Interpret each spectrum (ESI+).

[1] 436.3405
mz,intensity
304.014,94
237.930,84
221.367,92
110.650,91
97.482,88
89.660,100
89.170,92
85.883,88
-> Ion formula probably C26H46NO4+. This scan alone may not settle the call. Some main peaks are unassigned, so the spectrum may be mixed. Retention time: 4.5 min. Energy setting: 25.

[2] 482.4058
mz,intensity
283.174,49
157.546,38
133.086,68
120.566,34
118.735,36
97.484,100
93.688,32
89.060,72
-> C25H56NO7+; most likely C25H52O7 as [M+NH4]+. No structure assigned. Some main peaks are unassigned, so the spectrum may be mixed. Retention time: 4.5 min. Energy setting: 25.

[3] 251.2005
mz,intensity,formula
251.201,100,precursor
241.987,65,
233.190,29,C16H25O+ loss of H2O
223.976,25,
215.180,29,C16H23+ loss of 2 H2O
187.148,11,
183.846,7,
167.143,11,C11H19O+ loss of C5H8O
149.133,15,C11H17+ loss of C5H10O2
149.096,8,C10H13O+ loss of C6H14O
147.117,14,C11H15+ loss of C5H12O2
145.101,12,
142.969,8,
141.127,10,C9H17O+ loss of C7H10O
135.117,21,C10H15+ loss of C6H12O2
135.080,13,C9H11O+ loss of C7H16O
133.101,16,C10H13+ loss of C6H14O2
131.085,12,C10H11+ loss of C6H16O2
127.112,13,C8H15O+ loss of C8H12O
123.081,8,C8H11O+ loss of C8H16O
121.101,20,C9H13+ loss of C7H14O2
119.086,17,C9H11+ loss of C7H16O2
113.097,13,C7H13O+ loss of C9H14O
111.081,9,C7H11O+ loss of C9H16O
109.102,10,C8H13+ loss of C8H14O2
107.086,10,C8H11+ loss of C8H16O2
105.070,8,C8H9+ loss of C8H18O2
99.081,14,C6H11O+ loss of C10H16O
97.065,15,C6H9O+ loss of C10H18O
95.086,16,C7H11+ loss of C9H16O2
93.071,12,C7H9+ loss of C9H18O2
86.943,8,
81.070,19,C6H9+ loss of C10H18O2
79.055,11,C6H7+ loss of C10H20O2
-> Composition C16H27O2+; not identified further. (p = 0.91). Retention time: 4.5 min. Energy setting: 25.

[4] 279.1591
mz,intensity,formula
261.222,18,
243.211,16,
149.023,100,C8H5O3+ loss of C8H18O
121.102,15,C9H13+ loss of C7H10O4
97.931,10,
97.065,11,C6H9O+ loss of C10H14O3
95.086,17,C7H11+ loss of C9H12O4
90.977,12,
85.102,10,C6H13+ loss of C10H10O4
81.071,10,C6H9+ loss of C10H14O4
80.949,66,
75.044,8,C3H7O2+
-> Composition C16H23O4+; not identified further. Class: Benzene and substituted derivatives. This scan alone may not settle the call. (p = 0.93) The spectrum may be mixed. Retention time: 4.4 min. Energy setting: 25.
Structure candidates for C16H22O4 [M+H]+, most likely first: 11% Dibutyl phthalate, CCCCOC(=O)c1ccccc1C(=O)OCCCC; 4% Diisobutyl phthalate, CC(C)COC(=O)c1ccccc1C(=O)OCC(C)C; 4% Octyl hydrogen phthalate, CCCCCCCCOC(=O)c1ccccc1C(=O)O; 81% none of these

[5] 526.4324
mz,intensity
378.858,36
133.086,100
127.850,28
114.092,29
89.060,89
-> Ion formula probably C27H60NO8+. This scan alone may not settle the call. (p = 0.73). Retention time: 4.5 min. Energy setting: 25.

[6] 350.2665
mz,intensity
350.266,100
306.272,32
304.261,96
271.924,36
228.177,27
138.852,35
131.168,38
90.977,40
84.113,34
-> Ion formula probably C19H37NNaO3+. This scan alone may not settle the call. Retention time: 4.5 min. Energy setting: 25.

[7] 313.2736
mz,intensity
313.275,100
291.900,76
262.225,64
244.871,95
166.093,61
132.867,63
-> Ion formula probably C19H37O3+. This scan alone may not settle the call. Some main peaks are unassigned, so the spectrum may be mixed. The spectrum may be mixed. Retention time: 4.4 min. Energy setting: 25.

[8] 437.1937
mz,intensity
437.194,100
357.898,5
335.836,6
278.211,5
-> Ion formula probably C24H30NaO6+. Another ion of the same compound would help confirm this. Retention time: 4.5 min. Energy setting: 25.

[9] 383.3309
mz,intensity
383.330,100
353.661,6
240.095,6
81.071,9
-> Ion formula probably C27H43O+. This scan alone may not settle the call. Retention time: 4.5 min. Energy setting: 25.

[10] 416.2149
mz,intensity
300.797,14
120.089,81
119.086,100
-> Ion formula probably C24H31O6+. The selected precursor is its M+1 isotope peak. (p = 0.87). Retention time: 4.5 min. Energy setting: 25.

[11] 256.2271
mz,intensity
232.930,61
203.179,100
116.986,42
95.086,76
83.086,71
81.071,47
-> Composition C15H30NO2+; not identified further. The spectrum may be mixed. Retention time: 4.4 min. Energy setting: 25.

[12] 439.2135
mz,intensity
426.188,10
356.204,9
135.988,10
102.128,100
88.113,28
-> Low-mass fragments fit 102.128 C6H16N+, 88.113 C5H14N+. No confident formula. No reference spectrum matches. Retention time: 4.5 min. Energy setting: 25.

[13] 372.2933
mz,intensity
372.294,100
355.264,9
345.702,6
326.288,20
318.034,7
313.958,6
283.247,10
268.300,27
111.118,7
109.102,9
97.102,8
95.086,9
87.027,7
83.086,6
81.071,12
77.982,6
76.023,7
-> Composition C21H42NO2S+; not identified further. Retention time: 4.5 min. Energy setting: 25.

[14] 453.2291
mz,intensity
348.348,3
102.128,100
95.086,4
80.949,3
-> Low-mass fragments fit 102.128 C6H16N+. Formula candidates: C28H29N4O2+, score 0.19. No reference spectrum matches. Retention time: 4.5 min. Energy setting: 25.

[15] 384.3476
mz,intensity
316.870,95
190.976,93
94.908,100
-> Ion formula probably C23H46NO3+. Some main peaks are unassigned, so the spectrum may be mixed. Retention time: 4.5 min. Energy setting: 25.

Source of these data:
Instrument: Thermo Q Exactive Orbitrap
Run details: method: positive ion mode; run type: pooled QC; sample source: Renal cancer cells (RCC4) Factor Value[Ion; chromatography: Reversed phase; ACQUITY UPLC CSH C18 (150 x 2.1mm,1.7um); material: Renal cancer cells (RCC4)
Project: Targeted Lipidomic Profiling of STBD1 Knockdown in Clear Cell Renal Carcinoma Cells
